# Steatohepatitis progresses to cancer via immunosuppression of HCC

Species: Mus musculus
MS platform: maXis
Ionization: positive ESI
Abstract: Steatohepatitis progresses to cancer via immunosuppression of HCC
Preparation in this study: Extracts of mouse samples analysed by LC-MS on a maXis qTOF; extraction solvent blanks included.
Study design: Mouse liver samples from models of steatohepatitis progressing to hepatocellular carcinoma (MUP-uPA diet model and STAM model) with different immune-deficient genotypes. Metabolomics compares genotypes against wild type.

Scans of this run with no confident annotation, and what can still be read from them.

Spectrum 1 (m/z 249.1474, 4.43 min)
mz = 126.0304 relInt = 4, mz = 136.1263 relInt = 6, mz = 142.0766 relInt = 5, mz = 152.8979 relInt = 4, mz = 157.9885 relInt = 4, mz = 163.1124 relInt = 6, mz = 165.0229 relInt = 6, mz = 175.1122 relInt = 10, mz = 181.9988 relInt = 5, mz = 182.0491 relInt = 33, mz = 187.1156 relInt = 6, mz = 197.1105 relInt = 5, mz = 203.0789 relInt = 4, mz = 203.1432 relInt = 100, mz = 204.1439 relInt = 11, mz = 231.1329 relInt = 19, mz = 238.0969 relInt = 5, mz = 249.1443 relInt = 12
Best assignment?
Ion formula C15H21O3+; adduct and structure open. A better scan would help confirm this.
Annotated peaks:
  203.1432 = C14H19O+ loss of CH2O2
  249.1443 = C15H21O3+ (precursor)

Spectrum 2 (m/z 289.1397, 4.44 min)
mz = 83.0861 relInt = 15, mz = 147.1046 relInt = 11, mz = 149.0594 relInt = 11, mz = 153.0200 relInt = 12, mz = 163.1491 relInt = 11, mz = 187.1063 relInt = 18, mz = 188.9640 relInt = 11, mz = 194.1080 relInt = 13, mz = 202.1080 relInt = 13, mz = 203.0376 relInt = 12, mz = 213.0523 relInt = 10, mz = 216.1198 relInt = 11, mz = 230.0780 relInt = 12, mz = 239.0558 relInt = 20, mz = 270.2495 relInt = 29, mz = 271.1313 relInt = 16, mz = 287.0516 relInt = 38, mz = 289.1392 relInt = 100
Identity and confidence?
Ion formula C15H22NaO4+; adduct and structure open. Another ion of the same compound would help confirm this.

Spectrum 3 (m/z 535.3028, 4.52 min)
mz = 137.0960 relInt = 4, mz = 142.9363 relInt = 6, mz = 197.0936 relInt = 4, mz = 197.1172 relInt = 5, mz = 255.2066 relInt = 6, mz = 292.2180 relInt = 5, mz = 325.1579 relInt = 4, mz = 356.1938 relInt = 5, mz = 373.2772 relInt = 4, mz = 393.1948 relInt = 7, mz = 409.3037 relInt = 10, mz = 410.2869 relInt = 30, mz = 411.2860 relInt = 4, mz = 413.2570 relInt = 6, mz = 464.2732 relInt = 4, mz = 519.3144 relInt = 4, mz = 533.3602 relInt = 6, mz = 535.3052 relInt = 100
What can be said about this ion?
Ion C25H47N2O8S+, likely [M+H]+ of C25H46N2O8S; structure open. A better scan would help confirm this.
Annotated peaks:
  137.0960 = C9H13O+
  197.1172 = C11H17O3+
  255.2066 = C14H27N2O2+
  325.1579 = C12H25N2O8+
  393.1948 = C18H33O7S+
  409.3037 = C23H41N2O4+
  410.2869 = C23H40NO5+
  535.3052 = C25H47N2O8S+ (precursor)
Possible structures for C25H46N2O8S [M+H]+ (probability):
  C[N+](C)(C)CC(CC(=O)[O-])OC(=O)CCCCCCCC=CCCCCCC(=O)NCCS(=O)(=O)O (in silico) (0.13)
  something else (0.87)

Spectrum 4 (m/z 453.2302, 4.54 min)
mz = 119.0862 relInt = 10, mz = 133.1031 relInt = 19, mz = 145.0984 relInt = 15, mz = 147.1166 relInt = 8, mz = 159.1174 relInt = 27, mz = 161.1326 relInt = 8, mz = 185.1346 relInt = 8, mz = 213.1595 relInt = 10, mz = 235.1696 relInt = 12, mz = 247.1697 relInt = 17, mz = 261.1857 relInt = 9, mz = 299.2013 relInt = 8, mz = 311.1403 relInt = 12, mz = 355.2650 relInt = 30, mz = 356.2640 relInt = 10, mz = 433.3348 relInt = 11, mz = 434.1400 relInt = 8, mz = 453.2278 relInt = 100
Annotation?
Ion formula probably C24H37O6S+.

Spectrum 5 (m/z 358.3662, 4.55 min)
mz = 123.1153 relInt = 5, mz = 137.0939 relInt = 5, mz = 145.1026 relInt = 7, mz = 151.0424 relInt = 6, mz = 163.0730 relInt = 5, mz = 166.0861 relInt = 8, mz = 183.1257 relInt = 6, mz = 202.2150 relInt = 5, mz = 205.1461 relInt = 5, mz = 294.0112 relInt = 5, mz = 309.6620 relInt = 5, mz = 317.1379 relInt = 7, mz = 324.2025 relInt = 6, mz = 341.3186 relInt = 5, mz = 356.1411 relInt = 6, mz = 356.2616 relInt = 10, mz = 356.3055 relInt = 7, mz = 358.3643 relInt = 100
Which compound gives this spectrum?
Ion formula probably C22H48NO2+. A better scan would help confirm this.

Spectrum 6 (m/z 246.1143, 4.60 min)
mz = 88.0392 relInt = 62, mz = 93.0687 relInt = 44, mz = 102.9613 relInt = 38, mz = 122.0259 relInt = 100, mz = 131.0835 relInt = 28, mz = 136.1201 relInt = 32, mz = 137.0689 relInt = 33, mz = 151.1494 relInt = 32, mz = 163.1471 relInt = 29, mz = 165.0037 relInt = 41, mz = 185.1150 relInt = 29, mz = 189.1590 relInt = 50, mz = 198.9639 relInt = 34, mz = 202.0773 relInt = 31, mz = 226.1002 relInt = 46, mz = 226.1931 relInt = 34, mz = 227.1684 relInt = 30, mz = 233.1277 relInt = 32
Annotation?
Fragments with one fitting formula: 88.0392 C3H6NO2+.

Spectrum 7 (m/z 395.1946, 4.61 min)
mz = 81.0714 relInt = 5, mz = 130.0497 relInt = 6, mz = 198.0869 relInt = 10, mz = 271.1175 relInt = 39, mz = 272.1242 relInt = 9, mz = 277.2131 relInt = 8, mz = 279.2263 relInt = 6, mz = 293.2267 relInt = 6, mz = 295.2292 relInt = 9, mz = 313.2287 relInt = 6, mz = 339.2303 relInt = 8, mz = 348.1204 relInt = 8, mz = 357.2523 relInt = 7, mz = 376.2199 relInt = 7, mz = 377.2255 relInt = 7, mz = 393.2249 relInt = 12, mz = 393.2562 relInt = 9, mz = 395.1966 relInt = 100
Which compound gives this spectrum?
Ion formula probably C23H27N2O4+.

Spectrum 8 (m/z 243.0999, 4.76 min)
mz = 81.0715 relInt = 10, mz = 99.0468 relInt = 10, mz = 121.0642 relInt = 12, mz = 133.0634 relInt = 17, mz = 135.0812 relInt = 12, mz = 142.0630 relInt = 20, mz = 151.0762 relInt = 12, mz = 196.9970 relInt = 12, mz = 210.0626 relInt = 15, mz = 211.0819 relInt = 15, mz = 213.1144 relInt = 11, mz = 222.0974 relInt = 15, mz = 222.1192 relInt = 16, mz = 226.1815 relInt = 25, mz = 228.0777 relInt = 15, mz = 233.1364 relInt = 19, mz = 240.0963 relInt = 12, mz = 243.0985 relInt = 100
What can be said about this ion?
Ion formula probably C15H15O3+.

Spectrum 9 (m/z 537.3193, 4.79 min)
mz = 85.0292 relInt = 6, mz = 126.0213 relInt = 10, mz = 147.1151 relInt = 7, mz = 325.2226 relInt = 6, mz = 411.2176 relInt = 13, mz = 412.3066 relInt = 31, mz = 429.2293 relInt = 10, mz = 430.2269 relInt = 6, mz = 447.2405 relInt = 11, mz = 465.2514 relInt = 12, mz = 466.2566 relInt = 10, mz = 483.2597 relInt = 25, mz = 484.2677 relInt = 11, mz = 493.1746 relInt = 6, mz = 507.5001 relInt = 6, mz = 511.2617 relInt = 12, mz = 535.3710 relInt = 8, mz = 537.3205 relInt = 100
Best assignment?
Ion C25H49N2O8S+, likely [M+H]+ of C25H48N2O8S; structure open. A better scan would help confirm this.
Annotated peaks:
  85.0292 = C4H5O2+
  126.0213 = C2H8NO3S+
  147.1151 = C11H15+
  411.2176 = C22H35O5S+
  412.3066 = C23H42NO5+
  429.2293 = C22H37O6S+
  447.2405 = C22H39O7S+ loss of C3H10N2O
  484.2677 = C25H42NO6S+ loss of 2 H2O + NH3
  537.3205 = C25H49N2O8S+ (precursor)
Possible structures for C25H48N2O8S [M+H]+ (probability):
  C[N+](C)(C)CC(CC(=O)[O-])OC(=O)CCCCCCCCCCCCCCC(=O)NCCS(=O)(=O)O (in silico) (0.15)
  something else (0.85)

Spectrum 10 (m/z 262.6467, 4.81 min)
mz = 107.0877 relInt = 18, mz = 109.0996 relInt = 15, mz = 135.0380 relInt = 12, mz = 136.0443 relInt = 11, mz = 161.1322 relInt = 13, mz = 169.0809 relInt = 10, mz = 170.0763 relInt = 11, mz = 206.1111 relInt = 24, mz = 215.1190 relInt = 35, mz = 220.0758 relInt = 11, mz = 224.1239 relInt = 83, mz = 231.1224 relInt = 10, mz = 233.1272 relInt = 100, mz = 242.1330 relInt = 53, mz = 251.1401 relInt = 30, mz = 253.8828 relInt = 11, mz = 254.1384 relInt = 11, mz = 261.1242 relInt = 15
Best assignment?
No annotation.

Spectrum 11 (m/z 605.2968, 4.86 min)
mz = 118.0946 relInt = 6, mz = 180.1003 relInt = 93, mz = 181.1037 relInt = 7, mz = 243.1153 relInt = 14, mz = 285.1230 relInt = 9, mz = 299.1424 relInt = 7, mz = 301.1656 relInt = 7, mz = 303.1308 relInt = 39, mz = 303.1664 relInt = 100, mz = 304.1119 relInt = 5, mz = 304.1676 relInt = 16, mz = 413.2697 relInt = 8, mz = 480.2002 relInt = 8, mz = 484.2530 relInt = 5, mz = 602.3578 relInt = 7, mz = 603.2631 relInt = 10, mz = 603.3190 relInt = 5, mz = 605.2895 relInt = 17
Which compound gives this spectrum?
Ion C33H41N4O7+, likely [M+H]+ of C33H40N4O7; structure open. Class: Tetrapyrroles and derivatives.
Annotated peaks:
  180.1003 = C10H14NO2+
  243.1153 = C19H15+
  285.1230 = C16H17N2O3+
  299.1424 = C22H19O+
  303.1308 = C16H19N2O4+
  413.2697 = C27H33N4+
  480.2002 = C27H30NO7+
  605.2895 = C33H41N4O7+ (precursor)

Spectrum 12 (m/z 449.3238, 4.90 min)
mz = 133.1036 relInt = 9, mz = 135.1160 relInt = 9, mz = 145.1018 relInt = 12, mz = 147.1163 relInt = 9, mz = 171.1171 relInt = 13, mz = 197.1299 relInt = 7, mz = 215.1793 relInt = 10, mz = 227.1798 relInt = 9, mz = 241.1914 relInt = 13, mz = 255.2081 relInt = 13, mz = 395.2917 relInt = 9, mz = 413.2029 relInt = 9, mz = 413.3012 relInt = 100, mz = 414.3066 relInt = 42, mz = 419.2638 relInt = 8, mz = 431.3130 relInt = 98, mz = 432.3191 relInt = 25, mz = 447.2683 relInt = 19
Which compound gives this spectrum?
[M+H-H2O]+ of C27H46O6; a weak lead is CC(CCCC(CO)C(=O)O)C1CCC2C3C(O)CC4CC(O)CCC4(C)C3CC(O)C12C or something close to it. Class: Steroids and steroid derivatives.
Annotated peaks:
  135.1160 = C10H15+
  147.1163 = C11H15+
  171.1171 = C13H15+
  197.1299 = C15H17+
  215.1793 = C16H23+
  227.1798 = C17H23+
  255.2081 = C19H27+
  395.2917 = C27H39O2+ loss of 3 H2O
  413.3012 = C27H41O3+ loss of 2 H2O
  431.3130 = C27H43O4+ loss of H2O

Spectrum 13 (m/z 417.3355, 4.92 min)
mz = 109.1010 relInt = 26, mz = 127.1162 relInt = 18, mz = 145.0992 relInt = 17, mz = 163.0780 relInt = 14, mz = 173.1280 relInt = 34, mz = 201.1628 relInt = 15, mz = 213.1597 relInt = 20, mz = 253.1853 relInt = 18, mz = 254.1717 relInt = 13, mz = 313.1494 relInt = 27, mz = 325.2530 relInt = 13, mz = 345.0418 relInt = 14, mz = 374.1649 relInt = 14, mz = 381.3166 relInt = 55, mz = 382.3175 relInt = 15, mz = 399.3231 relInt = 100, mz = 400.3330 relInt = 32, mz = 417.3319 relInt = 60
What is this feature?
Ion formula C27H45O3+; adduct and structure open.

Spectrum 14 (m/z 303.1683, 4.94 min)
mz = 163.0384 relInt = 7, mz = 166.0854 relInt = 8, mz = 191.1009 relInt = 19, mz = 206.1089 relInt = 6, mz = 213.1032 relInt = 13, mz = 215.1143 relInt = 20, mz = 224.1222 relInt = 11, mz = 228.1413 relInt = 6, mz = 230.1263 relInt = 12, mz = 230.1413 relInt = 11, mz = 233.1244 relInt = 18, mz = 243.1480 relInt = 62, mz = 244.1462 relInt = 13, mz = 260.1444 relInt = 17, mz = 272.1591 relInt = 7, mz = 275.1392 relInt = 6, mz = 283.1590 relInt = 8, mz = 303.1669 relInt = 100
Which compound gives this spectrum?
Ion formula C17H23N2O3+; adduct and structure open. A better scan would help confirm this.

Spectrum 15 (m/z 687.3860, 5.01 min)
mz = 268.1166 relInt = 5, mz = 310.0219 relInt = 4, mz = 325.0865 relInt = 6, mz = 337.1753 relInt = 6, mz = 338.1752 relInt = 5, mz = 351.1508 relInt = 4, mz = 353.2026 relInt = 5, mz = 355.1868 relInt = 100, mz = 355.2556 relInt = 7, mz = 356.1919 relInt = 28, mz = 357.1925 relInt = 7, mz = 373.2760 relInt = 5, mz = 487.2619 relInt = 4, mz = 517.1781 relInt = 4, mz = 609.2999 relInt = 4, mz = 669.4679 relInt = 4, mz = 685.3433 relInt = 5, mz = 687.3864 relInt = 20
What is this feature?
Ion formula C40H56NaO8+; adduct and structure open. A better scan would help confirm this.
Annotated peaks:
  517.1781 = C28H30NaO8+
  687.3864 = C40H56NaO8+ (precursor)

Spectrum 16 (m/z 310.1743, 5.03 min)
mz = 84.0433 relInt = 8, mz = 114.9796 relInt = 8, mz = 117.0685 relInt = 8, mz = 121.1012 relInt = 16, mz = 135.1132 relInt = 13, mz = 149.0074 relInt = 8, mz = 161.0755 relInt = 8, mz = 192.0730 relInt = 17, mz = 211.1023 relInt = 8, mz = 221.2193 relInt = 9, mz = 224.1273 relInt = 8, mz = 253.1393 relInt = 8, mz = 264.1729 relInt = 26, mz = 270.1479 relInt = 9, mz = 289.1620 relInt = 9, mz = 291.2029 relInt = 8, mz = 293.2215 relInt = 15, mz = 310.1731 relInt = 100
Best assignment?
Ion formula probably C15H24N3O4+. A better scan would help confirm this.

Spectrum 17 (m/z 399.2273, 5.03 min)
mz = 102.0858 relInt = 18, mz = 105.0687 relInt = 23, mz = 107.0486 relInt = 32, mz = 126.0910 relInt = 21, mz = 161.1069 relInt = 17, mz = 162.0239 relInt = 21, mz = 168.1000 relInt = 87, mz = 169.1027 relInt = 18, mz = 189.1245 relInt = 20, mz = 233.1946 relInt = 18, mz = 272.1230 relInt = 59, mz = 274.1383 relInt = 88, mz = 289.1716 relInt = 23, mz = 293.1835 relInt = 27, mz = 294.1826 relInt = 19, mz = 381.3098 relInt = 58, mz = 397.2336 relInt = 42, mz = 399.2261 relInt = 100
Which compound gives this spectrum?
Ion formula probably C23H31N2O4+. A better scan would help confirm this.

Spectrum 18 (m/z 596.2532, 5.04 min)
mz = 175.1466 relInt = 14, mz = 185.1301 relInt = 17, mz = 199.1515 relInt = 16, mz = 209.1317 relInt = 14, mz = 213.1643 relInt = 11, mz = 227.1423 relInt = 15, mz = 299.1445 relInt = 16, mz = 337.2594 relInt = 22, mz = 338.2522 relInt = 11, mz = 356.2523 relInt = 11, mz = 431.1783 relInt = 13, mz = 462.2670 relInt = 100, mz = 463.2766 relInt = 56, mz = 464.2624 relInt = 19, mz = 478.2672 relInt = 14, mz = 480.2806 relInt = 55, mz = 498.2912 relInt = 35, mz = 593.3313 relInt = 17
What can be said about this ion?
[M+H]+ of C26H45NO10S2; a weak lead is 3-Sulfocholyltaurine, CC(CCC(=O)NCCS(=O)(=O)O)C1CCC2C3C(O)CC4CC(OS(=O)(=O)O)CCC4(C)C3CC(O)C12C or something close to it. Class: Steroids and steroid derivatives.
Annotated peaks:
  175.1466 = C13H19+
  185.1301 = C14H17+
  199.1515 = C12H23S+
  209.1317 = C16H17+
  213.1643 = C13H25S+
  227.1423 = C16H19O+
  299.1445 = C19H23OS+
  338.2522 = C16H36NO6+
Possible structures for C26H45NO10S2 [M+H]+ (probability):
  3-Sulfocholyltaurine, CC(CCC(=O)NCCS(=O)(=O)O)C1CCC2C3C(O)CC4CC(OS(=O)(=O)O)CCC4(C)C3CC(O)C12C (0.24)
  CC(CCC(=O)NCCS(=O)(=O)O)C1CCC2C3C(OS(=O)(=O)O)CC4CC(O)CCC4(C)C3CC(O)C12C (0.06)
  something else (0.70)

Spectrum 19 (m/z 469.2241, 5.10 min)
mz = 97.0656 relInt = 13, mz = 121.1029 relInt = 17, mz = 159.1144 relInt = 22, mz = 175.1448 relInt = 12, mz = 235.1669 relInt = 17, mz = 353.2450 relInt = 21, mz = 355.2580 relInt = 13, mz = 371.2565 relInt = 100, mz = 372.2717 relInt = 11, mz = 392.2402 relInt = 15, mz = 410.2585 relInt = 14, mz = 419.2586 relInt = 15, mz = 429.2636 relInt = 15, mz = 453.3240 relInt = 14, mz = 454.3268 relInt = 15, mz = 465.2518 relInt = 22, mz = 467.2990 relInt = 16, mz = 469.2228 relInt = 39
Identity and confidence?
Ion formula probably C24H37O7S+. A better scan would help confirm this. Much of the strong signal is not assigned to this ion.

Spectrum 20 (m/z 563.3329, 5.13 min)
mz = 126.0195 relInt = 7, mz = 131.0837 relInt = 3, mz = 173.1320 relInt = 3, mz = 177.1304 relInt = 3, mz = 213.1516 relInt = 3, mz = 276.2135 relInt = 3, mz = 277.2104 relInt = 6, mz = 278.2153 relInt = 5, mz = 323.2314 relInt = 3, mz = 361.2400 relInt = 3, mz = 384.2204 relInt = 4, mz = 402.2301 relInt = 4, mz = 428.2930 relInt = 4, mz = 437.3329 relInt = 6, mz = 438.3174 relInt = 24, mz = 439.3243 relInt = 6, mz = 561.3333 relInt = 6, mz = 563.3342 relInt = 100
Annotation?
Ion formula probably C27H51N2O8S+. A better scan would help confirm this.
Annotated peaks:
  131.0837 = C10H11+
  173.1320 = C13H17+
  177.1304 = C9H21OS+
  276.2135 = C14H30NO4+
  277.2104 = C13H29N2O4+
  278.2153 = C14H32NO2S+
  323.2314 = C18H31N2O3+
  361.2400 = C19H37O4S+
  384.2204 = C20H34NO4S+
  402.2301 = C20H36NO5S+
  437.3329 = C25H45N2O4+
  438.3174 = C25H44NO5+
  563.3342 = C27H51N2O8S+ (precursor)
Possible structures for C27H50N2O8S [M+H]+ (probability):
  C[N+](C)(C)CC(CC(=O)[O-])OC(=O)CCCCCCCC=CCCCCCCCC(=O)NCCS(=O)(=O)O (in silico) (0.11)
  something else (0.89)

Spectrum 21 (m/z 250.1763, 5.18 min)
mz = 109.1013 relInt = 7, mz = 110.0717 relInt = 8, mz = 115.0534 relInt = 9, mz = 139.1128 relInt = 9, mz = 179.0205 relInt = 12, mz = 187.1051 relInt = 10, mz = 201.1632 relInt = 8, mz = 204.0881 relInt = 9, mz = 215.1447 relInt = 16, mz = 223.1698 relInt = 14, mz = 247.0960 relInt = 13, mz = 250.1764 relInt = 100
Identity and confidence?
Ion formula probably C13H25NNaO2+. Another ion of the same compound would help confirm this.

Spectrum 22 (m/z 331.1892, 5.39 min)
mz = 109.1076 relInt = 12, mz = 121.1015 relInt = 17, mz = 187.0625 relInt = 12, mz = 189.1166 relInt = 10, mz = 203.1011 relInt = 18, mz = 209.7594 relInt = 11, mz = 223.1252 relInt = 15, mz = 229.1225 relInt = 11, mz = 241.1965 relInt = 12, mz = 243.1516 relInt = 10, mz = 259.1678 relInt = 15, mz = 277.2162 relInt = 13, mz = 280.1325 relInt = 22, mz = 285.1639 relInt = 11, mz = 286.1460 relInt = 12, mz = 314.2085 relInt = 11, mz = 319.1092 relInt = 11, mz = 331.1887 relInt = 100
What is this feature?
Ion formula probably C20H27O4+.

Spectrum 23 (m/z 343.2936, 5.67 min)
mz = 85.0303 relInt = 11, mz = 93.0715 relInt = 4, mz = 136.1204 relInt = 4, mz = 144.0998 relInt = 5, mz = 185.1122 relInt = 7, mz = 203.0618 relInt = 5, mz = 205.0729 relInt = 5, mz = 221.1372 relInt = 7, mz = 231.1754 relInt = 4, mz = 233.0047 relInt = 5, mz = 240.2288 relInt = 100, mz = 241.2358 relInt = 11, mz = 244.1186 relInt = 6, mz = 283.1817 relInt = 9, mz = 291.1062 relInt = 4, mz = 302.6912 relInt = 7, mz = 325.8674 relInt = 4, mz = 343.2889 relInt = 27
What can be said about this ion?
Ion formula C19H39N2O3+; adduct and structure open. Much of the strong signal is not assigned to this ion.

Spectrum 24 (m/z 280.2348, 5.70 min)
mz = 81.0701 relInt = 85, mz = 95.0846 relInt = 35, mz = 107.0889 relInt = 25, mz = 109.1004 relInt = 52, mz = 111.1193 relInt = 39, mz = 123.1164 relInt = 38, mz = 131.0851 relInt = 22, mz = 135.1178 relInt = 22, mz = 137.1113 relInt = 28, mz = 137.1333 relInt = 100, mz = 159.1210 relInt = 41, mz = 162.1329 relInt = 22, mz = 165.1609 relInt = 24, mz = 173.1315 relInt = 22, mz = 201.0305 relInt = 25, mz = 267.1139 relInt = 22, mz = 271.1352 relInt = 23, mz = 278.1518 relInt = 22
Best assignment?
Not annotated.

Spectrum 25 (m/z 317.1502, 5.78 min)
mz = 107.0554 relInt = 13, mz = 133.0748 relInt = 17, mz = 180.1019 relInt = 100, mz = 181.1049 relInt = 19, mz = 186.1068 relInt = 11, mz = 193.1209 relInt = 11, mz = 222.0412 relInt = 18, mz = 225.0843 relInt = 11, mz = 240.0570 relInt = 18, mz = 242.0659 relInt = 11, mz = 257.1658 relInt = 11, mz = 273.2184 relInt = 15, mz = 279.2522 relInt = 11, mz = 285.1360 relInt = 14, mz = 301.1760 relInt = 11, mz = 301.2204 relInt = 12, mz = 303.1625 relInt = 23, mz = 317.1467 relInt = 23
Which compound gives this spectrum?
No confident match or formula.
